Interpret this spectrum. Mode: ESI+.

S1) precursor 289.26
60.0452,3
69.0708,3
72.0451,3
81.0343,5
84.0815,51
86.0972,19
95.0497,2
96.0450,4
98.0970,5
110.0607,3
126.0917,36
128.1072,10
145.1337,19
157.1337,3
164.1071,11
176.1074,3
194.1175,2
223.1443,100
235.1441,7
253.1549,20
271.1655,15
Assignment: Unassigned. Elutes at 16 s.

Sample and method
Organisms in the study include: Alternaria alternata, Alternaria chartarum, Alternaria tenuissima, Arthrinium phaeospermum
Acquired on: Q Exactive Plus
Preparation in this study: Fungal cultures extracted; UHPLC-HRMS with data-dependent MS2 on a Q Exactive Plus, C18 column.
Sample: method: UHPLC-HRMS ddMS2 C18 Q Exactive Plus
Project: environmental fungi dataset 01
